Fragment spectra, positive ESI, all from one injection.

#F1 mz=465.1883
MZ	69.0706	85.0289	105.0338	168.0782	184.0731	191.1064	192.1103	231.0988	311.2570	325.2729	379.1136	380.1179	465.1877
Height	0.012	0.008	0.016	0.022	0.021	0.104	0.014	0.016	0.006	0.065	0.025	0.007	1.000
Fragments with one fitting formula: 85.0289 C4H5O2+, 69.0706 C5H9+. No confident formula. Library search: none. Retention time: 978 s.

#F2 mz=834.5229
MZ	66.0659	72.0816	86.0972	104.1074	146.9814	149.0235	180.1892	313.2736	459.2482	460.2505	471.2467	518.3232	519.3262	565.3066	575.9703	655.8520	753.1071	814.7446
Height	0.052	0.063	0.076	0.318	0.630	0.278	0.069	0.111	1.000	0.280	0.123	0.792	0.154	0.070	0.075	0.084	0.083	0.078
Fragments with one fitting formula: 104.1074 C5H14NO+, 86.0972 C5H12N+. Commonly read as 104.1074 (choline), though other structures fit. No confident formula. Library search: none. Retention time: 987 s.

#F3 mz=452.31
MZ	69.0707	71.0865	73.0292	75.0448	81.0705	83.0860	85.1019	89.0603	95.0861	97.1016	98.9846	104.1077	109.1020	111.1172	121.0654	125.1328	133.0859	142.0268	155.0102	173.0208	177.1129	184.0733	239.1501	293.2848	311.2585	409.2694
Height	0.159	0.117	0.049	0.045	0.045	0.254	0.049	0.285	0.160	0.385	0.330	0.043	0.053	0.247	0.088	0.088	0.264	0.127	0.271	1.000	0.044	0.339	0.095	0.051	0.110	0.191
Fragments with one fitting formula: 133.0859 C6H13O3+, 125.1328 C9H17+, 121.0654 C8H9O+, 111.1172 C8H15+, 109.1020 C8H13+, 97.1016 C7H13+, 95.0861 C7H11+, 89.0603 C4H9O2+, 83.0860 C6H11+. Commonly read as 133.0859 (polyethylene glycol unit), 89.0603 (polyethylene glycol unit), though other structures fit. No confident formula. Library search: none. Retention time: 980 s.

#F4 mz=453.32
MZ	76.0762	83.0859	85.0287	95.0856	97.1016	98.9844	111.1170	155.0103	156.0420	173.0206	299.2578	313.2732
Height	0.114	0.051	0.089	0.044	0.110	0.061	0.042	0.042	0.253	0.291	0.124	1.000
Fragments with one fitting formula: 97.1016 C7H13+, 85.0287 C4H5O2+, 83.0859 C6H11+, 76.0762 C3H10NO+. No confident formula. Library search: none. Retention time: 983 s.

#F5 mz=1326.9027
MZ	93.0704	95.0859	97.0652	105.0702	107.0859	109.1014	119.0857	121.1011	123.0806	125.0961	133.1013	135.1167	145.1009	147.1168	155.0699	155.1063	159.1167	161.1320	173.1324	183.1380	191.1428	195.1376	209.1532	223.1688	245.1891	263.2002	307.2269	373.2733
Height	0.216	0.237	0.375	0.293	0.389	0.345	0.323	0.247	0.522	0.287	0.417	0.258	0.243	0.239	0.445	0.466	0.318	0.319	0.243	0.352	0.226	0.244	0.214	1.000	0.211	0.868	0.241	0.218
Fragments with one fitting formula: 173.1324 C13H17+, 147.1168 C11H15+, 135.1167 C10H15+, 133.1013 C10H13+, 125.0961 C8H13O+, 123.0806 C8H11O+, 121.1011 C9H13+, 119.0857 C9H11+, 109.1014 C8H13+, 107.0859 C8H11+, 105.0702 C8H9+, 97.0652 C6H9O+, 95.0859 C7H11+, 93.0704 C7H9+. No confident formula. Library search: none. Retention time: 983 s.

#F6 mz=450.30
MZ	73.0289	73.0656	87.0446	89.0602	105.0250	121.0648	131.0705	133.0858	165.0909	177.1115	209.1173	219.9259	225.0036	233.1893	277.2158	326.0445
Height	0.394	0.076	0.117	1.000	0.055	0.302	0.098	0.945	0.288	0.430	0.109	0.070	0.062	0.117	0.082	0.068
Fragments with one fitting formula: 133.0858 C6H13O3+, 131.0705 C6H11O3+, 121.0648 C8H9O+, 89.0602 C4H9O2+, 87.0446 C4H7O2+, 73.0289 C3H5O2+. Commonly read as 133.0858 (polyethylene glycol unit), 89.0602 (polyethylene glycol unit), though other structures fit. No confident formula. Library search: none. Retention time: 981 s.

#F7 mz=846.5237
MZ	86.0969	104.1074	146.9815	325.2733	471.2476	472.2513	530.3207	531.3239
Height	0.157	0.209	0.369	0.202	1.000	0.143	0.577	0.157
Fragments with one fitting formula: 104.1074 C5H14NO+, 86.0969 C5H12N+. Commonly read as 104.1074 (choline), 86.0969 (leucine or isoleucine immonium), though other structures fit. No confident formula. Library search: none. Retention time: 985 s.

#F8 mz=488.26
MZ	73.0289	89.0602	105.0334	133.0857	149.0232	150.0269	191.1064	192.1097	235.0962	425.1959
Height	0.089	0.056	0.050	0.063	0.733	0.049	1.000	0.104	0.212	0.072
Fragments with one fitting formula: 89.0602 C4H9O2+, 73.0289 C3H5O2+. No confident formula. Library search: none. Retention time: 980 s.

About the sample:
Source: Theonella swinhoei
Instrument: Q Exactive
Preparation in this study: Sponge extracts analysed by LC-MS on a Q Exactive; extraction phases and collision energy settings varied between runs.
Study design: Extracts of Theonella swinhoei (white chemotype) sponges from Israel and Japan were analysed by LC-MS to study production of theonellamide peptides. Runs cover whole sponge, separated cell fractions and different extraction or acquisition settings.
Material: sponge tissue
Title: Theonella swinhoei (white chemotype)
